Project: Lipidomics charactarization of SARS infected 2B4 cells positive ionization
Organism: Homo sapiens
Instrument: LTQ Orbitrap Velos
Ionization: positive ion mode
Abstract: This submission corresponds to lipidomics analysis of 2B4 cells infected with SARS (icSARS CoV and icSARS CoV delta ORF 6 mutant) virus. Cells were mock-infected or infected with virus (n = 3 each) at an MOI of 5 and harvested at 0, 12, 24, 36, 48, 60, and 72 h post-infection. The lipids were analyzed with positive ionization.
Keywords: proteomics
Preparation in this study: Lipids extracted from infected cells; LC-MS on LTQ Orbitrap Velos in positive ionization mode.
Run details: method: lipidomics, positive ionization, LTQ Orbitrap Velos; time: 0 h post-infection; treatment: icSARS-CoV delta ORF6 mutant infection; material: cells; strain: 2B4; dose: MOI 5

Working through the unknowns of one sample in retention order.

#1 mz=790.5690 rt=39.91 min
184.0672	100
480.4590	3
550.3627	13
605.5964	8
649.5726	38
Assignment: Tentative composition C46H81NO7P+. Much of the strong signal is not assigned to this ion.

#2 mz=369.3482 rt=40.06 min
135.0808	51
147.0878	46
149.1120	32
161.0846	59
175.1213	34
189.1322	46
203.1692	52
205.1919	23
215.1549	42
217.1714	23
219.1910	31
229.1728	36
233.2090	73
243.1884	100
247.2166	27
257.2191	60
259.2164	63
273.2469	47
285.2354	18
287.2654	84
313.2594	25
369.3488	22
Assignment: Tentative composition C27H45+. This scan alone may not settle the call. Much of the strong signal is not assigned to this ion.

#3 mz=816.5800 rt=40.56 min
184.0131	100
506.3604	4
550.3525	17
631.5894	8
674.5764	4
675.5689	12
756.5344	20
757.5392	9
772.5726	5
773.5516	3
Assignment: Tentatively the lipid PC O-38:5 (C46H84NO7P, [M+Na]+). Another ion of the same compound would help confirm this. Estimated probability 0.69.

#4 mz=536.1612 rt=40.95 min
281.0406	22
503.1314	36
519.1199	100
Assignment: Likely siloxane background ion. This scan alone may not settle the call. Estimated probability 0.93.

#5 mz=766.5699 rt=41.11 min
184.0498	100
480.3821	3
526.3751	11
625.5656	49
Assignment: Likely the lipid PC 36:3 (C44H82NO8P, [M+H-H2O]+). Estimated probability 0.75.

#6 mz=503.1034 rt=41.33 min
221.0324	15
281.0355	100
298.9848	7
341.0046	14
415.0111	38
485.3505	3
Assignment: Likely siloxane background ion. This scan alone may not settle the call. Estimated probability 0.93.

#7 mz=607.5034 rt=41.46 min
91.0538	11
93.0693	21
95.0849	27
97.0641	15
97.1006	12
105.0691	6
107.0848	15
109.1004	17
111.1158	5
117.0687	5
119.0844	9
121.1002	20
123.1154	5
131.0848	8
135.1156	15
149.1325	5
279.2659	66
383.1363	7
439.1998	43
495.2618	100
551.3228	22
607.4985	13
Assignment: Tentative composition C41H67O3+. Estimated probability 0.58.

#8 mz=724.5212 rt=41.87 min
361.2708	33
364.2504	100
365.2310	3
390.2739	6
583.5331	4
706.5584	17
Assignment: Tentative composition C41H75NO7P+. Class: Glycerophospholipids. Estimated probability 0.83.

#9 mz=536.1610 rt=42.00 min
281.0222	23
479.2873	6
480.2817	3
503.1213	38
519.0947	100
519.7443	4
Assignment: Likely siloxane background ion. This scan alone may not settle the call. Estimated probability 0.93.

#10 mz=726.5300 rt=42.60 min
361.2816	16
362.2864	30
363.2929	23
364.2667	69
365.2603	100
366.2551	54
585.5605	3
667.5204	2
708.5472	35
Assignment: Tentative composition C41H75NO7P+. The selected precursor is its M+2 isotope peak.

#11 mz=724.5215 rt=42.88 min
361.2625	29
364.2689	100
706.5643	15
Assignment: Tentative composition C41H75NO7P+. This scan alone may not settle the call.

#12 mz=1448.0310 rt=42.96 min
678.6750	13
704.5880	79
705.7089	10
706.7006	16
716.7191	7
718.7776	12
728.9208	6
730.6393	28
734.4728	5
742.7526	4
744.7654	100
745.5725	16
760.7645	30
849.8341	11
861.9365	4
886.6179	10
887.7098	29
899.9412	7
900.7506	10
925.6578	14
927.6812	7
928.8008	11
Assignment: Tentative composition C82H149N2O14P2+. Another ion of the same compound would help confirm this. Much of the strong signal is not assigned to this ion.

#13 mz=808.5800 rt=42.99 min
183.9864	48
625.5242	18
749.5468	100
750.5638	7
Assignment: Tentative composition C46H83NO8P+.

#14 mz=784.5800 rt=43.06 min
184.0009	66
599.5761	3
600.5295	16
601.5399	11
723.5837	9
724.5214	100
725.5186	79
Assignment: Tentatively the lipid PC 36:3 (C44H82NO8P, [M+H]+). This scan alone may not settle the call. Estimated probability 0.67.

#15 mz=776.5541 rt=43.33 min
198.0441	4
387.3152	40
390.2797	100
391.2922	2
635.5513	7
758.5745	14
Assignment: Ion formula C45H79NO7P+; adduct and structure open. This scan alone may not settle the call.

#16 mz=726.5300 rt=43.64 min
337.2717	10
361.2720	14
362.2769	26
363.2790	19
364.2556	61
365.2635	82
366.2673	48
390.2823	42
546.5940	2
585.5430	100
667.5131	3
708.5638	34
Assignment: Tentative composition C41H75NO7P+. The selected precursor is its M+2 isotope peak.

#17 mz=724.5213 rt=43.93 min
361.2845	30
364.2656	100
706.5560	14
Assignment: Tentative composition C41H75NO7P+.

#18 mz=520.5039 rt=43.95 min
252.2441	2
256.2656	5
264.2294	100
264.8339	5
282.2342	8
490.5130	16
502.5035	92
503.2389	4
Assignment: Ion formula C34H66NO2+; adduct and structure open. This scan alone may not settle the call.

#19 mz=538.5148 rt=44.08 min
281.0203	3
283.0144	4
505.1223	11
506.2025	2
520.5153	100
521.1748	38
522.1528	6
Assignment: Tentative composition C34H68NO3+. Much of the strong signal is not assigned to this ion.

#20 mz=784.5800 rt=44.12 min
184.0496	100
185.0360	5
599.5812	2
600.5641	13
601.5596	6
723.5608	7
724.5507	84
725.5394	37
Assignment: Tentative composition C44H83NO8P+. This scan alone may not settle the call.

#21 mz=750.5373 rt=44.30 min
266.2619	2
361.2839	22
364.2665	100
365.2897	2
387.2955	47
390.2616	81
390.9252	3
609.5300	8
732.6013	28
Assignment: Tentative composition C43H77NO7P+.

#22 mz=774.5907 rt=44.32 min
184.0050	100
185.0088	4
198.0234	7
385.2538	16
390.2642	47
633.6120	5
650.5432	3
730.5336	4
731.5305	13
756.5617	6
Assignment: Tentative composition C43H85NO8P+. This scan alone may not settle the call. Much of the strong signal is not assigned to this ion.
